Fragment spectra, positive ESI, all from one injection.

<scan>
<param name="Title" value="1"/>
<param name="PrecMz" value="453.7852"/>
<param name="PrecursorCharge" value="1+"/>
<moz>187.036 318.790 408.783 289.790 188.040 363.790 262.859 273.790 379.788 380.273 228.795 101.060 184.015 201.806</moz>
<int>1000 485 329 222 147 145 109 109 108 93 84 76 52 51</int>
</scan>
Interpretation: Reads as inorganic or metal-containing ion. (p = 0.80).

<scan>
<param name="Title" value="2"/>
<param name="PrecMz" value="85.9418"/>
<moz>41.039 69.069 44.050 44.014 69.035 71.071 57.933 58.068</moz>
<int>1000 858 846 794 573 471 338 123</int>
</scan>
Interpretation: No confident formula. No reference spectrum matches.

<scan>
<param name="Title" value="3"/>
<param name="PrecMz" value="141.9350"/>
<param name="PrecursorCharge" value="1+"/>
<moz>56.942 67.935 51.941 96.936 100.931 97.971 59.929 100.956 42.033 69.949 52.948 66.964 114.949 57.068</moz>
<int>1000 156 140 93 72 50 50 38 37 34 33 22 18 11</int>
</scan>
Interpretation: Reads as inorganic or metal-containing ion. (p = 0.80).

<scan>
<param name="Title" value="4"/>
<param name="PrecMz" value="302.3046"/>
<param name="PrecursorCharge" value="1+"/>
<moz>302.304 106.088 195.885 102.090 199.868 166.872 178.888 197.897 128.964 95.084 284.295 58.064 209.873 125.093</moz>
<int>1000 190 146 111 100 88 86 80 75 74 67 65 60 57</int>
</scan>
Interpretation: Neutral losses: H2O to 284.295. No confident formula. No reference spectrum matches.

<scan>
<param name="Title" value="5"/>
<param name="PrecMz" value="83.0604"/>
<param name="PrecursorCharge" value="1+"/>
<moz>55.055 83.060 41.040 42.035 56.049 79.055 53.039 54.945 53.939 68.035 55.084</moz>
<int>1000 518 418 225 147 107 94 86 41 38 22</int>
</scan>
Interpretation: Ion formula probably C4H7N2+. The call may need more than this one scan.

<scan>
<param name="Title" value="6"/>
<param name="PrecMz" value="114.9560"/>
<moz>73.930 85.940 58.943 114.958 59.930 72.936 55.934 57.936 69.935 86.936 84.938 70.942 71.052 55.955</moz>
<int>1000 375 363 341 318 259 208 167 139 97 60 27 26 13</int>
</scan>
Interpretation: Reads as inorganic or metal-containing ion. (p = 0.80).

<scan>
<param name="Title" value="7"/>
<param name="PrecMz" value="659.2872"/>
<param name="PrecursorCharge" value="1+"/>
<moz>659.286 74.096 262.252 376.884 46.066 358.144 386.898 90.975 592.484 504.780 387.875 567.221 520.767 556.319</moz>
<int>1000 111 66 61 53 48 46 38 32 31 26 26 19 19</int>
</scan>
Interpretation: Fragments with one fitting formula: 74.096 C4H12N+. No confident formula. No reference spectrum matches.

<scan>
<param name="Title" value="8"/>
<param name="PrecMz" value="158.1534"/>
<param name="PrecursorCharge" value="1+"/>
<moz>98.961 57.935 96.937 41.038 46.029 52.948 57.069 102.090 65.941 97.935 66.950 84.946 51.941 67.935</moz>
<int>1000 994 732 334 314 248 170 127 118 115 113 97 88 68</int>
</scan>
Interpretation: Neutral losses: C4H8 to 102.090. Fragments with one fitting formula: 41.038 C3H5+. No confident formula. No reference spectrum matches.

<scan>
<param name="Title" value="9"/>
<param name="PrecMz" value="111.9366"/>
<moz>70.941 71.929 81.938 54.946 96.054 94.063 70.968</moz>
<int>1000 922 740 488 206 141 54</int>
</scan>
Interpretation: Reads as inorganic or metal-containing ion. (p = 0.65).

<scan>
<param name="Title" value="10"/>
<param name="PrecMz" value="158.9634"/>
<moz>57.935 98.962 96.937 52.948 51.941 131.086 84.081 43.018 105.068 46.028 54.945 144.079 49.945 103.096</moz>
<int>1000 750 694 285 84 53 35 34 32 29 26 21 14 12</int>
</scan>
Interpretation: Reads as inorganic or metal-containing ion. (p = 0.80).

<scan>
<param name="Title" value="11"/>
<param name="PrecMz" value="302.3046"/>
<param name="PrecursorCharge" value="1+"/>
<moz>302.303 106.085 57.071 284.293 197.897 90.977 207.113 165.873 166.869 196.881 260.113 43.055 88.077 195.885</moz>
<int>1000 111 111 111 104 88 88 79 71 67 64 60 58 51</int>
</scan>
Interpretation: Neutral losses: H2O to 284.293. No confident formula. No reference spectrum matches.

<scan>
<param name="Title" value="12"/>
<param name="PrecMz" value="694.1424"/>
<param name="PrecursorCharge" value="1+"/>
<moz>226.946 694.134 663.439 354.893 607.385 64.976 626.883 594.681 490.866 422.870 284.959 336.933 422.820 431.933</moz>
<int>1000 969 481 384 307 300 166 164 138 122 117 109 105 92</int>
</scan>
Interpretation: Reads as inorganic or metal-containing ion. (p = 0.65).

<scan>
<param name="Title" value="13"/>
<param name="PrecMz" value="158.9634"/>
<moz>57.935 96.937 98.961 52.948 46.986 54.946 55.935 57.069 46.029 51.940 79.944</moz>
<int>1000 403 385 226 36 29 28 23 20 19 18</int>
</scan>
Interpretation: Reads as inorganic or metal-containing ion. (p = 0.80).

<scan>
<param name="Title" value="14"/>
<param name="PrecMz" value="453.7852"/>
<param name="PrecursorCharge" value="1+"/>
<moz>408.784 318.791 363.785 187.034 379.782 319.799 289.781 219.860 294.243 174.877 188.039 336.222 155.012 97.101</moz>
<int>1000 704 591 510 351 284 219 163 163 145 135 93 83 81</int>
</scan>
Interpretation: Reads as inorganic or metal-containing ion. (p = 0.80).

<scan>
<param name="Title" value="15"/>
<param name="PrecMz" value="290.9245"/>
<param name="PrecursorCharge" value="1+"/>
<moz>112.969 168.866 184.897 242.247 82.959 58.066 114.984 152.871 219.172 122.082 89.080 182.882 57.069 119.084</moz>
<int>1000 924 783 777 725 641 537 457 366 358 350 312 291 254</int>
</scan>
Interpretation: No confident formula. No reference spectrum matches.

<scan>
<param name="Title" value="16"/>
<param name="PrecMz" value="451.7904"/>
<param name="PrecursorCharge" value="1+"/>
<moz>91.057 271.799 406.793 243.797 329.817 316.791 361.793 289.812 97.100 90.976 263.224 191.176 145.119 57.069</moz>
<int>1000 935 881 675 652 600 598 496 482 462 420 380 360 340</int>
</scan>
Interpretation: Reads as inorganic or metal-containing ion. (p = 0.65).

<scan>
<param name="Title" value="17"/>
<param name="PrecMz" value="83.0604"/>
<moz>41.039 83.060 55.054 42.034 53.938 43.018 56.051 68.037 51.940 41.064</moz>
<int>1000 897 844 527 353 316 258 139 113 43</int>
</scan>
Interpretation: Ion formula probably C4H7N2+. The call may need more than this one scan.

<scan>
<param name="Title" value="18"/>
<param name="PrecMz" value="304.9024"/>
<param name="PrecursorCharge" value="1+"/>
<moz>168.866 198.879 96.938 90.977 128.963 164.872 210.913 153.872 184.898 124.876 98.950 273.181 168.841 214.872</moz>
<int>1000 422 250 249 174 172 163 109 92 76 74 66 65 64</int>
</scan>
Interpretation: Reads as inorganic or metal-containing ion. (p = 0.80).

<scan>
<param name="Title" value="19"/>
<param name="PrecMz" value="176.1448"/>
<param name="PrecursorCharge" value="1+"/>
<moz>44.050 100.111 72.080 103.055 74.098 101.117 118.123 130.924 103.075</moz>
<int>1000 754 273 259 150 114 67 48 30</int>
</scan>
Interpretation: Fragments with one fitting formula: 103.055 C8H7+, 72.080 C4H10N+. No confident formula. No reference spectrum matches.

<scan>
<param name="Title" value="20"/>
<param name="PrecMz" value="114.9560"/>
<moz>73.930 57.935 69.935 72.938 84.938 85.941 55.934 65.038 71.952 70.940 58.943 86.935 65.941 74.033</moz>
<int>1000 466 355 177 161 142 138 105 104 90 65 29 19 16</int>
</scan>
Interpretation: Reads as inorganic or metal-containing ion. (p = 0.80).

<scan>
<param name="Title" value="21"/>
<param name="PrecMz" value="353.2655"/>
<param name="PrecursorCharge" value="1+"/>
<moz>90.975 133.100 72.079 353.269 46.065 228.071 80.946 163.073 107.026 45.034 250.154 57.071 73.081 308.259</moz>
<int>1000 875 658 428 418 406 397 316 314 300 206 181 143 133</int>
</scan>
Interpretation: Fragments with one fitting formula: 46.065 C2H8N+, 45.034 C2H5O+. No confident formula. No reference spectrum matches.

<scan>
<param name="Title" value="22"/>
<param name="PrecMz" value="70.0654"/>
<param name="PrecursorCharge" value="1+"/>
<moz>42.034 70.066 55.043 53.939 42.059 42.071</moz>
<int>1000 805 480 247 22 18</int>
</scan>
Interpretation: Ion formula probably C4H8N+. (p = 0.60).
Chance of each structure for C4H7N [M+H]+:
- Butyronitrile, CCCC#N: 32%
- something else: 68%
Assigned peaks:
- 70.066: C4H8N+ precursor
- 42.034: C2H4N+

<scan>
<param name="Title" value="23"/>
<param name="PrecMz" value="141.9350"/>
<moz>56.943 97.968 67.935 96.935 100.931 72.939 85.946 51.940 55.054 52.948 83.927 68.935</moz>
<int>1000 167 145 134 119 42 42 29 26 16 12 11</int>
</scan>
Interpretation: Reads as inorganic or metal-containing ion. (p = 0.80).

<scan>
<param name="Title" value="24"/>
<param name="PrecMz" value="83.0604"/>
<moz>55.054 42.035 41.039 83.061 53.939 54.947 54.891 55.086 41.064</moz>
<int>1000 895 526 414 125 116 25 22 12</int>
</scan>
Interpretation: Ion formula probably C4H7N2+. The call may need more than this one scan. (p = 0.84).
Assigned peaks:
- 83.061: C4H7N2+ precursor
- 42.035: C2H4N+
- 41.039: C3H5+

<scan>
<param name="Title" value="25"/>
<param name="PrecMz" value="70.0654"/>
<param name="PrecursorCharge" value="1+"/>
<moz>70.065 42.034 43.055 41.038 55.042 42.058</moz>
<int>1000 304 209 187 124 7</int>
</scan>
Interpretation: Likely formula C4H7N ([M+H]+, ion C4H8N+). (p = 0.86).
Chance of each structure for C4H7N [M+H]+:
- 2-methylcyclopropan-1-imine, CC1CC1=N: 11%
- something else: 89%
Assigned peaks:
- 70.065: C4H8N+ precursor
- 43.055: C3H7+
- 42.034: C2H4N+
- 41.038: C3H5+

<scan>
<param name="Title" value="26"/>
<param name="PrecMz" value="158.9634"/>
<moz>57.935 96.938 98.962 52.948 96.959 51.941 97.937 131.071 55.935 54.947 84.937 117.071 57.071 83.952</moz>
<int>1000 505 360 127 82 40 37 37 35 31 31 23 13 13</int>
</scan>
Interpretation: Reads as inorganic or metal-containing ion. (p = 0.80).

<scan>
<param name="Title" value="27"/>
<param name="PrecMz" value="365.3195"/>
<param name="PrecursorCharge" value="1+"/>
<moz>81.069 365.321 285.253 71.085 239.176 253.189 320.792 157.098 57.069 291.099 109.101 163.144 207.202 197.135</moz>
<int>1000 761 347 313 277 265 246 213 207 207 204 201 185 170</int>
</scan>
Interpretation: Ion formula probably C27H41+. The call may need more than this one scan.

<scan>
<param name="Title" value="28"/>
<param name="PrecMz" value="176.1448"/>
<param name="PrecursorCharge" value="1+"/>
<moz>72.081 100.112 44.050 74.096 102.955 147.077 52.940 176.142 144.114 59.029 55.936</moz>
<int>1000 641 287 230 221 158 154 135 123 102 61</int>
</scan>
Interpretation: Fragments with one fitting formula: 100.112 C6H14N+, 74.096 C4H12N+, 72.081 C4H10N+, 44.050 C2H6N+. No confident formula. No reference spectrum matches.

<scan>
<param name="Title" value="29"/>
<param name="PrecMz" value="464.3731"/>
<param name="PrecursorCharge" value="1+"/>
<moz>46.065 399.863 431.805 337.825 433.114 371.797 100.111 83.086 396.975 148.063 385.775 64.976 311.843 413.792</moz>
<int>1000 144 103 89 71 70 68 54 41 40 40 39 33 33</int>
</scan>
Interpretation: Ion formula probably C28H50NO4+. (p = 0.80).
Assigned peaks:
- 100.111: C6H14N+
- 83.086: C6H11+
- 46.065: C2H8N+

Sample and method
Species: Homo sapiens
MS platform: 6545 Q-TOF LC/MS
Title: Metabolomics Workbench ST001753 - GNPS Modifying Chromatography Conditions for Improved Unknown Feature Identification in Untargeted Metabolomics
Tags: GNPS
